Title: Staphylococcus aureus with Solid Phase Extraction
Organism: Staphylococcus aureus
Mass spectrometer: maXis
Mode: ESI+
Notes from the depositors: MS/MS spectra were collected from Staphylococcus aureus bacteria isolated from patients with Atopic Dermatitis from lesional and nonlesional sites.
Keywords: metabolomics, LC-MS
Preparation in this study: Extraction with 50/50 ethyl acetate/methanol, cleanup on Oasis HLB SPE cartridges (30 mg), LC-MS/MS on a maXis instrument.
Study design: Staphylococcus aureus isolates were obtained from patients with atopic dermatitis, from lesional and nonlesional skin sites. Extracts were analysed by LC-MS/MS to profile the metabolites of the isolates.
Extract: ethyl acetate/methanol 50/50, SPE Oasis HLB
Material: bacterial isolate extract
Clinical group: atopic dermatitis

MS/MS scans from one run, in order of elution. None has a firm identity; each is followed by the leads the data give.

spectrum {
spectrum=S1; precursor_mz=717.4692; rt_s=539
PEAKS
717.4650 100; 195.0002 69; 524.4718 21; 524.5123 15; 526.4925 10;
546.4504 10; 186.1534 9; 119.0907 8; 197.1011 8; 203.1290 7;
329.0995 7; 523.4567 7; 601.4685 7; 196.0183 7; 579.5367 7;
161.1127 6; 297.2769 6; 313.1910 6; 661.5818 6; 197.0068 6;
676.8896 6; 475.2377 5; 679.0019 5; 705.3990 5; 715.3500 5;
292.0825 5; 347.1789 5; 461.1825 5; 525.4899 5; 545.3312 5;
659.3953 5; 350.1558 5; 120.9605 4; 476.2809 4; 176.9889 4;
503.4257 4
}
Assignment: Tentative composition C36H71NaO10P+.
Peaks: m/z 197.1011 C7H17O6+ | m/z 203.1290 C10H19O4+ | m/z 297.2769 C19H37O2+ | m/z 475.2377 C21H41NaO8P+ | m/z 525.4899 C33H65O4+ | m/z 717.4650 C36H71NaO10P+ (precursor)

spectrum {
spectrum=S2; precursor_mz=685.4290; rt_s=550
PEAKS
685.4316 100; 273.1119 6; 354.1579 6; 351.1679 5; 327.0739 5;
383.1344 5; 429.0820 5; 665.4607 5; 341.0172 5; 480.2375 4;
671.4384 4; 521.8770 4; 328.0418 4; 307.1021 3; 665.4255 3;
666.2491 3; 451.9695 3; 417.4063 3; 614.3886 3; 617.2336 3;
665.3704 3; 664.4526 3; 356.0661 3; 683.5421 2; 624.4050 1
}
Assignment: Tentative composition C42H63NaO4P+. This ion alone may not settle the call.

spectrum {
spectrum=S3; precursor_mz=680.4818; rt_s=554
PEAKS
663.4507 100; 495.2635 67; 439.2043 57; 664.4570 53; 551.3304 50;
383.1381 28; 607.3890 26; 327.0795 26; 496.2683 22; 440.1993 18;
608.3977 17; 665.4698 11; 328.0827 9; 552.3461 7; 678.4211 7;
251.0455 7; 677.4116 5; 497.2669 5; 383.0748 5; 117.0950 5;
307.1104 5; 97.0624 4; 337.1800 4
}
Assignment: Likely Tris(2,4-di-tert-butylphenyl)phosphate, CC(C)(C)c1ccc(OP(=O)(Oc2ccc(C(C)(C)C)cc2C(C)(C)C)Oc2ccc(C(C)(C)C)cc2C(C)(C)C)c(C(C)(C)C)c1 (C42H63O4P, [M+NH4]+). Likely class: Organic phosphoric acids and derivatives.
Peaks: m/z 383.1381 C22H24O4P+ | m/z 439.2043 C26H32O4P+ | m/z 440.1993 C25H31NO4P+ | m/z 495.2635 C30H40O4P+ | m/z 551.3304 C34H48O4P+ | m/z 607.3890 C38H56O4P+ | m/z 663.4507 C42H64O4P+
Candidates for C42H63O4P [M+NH4]+, with the chance of each: Tris(2,4-di-tert-butylphenyl)phosphate, CC(C)(C)c1ccc(OP(=O)(Oc2ccc(C(C)(C)C)cc2C(C)(C)C)Oc2ccc(C(C)(C)C)cc2C(C)(C)C)c(C(C)(C)C)c1: 75% | something else: 25%

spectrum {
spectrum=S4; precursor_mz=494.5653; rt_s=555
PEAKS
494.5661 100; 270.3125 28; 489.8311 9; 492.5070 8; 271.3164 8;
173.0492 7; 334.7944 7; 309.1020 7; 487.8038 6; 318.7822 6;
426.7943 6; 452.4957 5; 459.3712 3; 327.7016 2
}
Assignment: Tentative composition C34H72N+.

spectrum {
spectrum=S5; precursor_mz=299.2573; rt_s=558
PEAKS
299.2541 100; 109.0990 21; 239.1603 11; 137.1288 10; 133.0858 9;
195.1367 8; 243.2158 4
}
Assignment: Tentative composition C18H35O3+.

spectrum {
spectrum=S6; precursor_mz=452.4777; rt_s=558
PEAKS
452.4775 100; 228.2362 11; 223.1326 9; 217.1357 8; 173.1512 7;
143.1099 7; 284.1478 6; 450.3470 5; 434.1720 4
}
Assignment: Tentative composition C30H62NO+. A better scan would help confirm this.

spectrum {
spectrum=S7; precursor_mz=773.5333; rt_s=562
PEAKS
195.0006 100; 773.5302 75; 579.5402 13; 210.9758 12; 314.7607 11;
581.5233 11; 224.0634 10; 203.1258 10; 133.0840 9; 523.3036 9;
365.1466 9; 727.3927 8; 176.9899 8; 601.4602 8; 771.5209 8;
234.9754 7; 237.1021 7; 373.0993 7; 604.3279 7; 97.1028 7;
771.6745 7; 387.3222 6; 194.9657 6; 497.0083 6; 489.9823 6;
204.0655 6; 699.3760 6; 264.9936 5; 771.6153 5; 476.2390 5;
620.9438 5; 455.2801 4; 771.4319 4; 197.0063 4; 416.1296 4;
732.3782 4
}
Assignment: Tentative composition C40H79NaO10P+. A better scan would help confirm this.
Peaks: m/z 194.9657 C2H5NaO7P+ | m/z 203.1258 C10H19O4+ | m/z 773.5302 C40H79NaO10P+ (precursor)

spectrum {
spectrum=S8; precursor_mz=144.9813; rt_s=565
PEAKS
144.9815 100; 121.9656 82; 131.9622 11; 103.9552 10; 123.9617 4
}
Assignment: Likely inorganic or metal-containing ion.

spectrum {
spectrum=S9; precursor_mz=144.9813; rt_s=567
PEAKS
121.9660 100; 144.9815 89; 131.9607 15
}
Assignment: Likely inorganic or metal-containing ion.

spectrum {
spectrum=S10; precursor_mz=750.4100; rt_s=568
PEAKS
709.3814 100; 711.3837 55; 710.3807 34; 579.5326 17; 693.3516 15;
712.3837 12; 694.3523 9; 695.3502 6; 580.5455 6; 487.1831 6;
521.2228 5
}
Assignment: Tentative formulas, best first: C50H56NO5+ (84% of fragment height).

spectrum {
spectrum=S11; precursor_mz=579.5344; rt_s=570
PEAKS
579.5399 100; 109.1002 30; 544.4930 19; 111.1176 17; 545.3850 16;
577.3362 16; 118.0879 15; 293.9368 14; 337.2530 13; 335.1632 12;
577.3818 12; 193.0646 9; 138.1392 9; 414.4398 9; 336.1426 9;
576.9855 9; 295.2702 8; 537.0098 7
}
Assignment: Neutral losses: H2O + NH3 to 544.4930. Low-mass fragments fit 111.1176 C8H15+.

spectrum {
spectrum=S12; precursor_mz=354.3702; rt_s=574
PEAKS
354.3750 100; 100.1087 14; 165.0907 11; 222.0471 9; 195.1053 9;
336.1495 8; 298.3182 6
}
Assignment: Tentative composition C23H48NO+. A better scan would help confirm this.

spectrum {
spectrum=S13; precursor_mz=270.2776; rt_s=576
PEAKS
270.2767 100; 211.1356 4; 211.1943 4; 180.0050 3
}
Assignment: Tentative composition C17H36NO+. A better scan would help confirm this.

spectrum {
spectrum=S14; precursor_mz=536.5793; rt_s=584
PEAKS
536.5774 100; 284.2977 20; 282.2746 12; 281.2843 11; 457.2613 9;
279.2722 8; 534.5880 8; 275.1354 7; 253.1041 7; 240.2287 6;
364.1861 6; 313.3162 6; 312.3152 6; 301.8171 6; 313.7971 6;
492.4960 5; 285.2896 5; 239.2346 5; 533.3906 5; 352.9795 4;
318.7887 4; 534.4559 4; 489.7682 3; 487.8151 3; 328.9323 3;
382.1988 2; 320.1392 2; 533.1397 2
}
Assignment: Tentative composition C36H74NO+. The call may need more than this one scan.

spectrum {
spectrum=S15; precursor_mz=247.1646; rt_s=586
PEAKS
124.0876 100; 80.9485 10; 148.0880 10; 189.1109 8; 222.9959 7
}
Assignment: Tentative composition C12H19N6+. A better scan would help confirm this.
Peaks: m/z 124.0876 C6H10N3+ | m/z 148.0880 C8H10N3+ | m/z 189.1109 C10H13N4+

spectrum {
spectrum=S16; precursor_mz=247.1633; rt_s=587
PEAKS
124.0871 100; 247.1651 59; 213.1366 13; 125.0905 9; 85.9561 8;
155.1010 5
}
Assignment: Tentative composition C12H19N6+. A better scan would help confirm this.
Peaks: m/z 124.0871 C6H10N3+ | m/z 247.1651 C12H19N6+ (precursor)
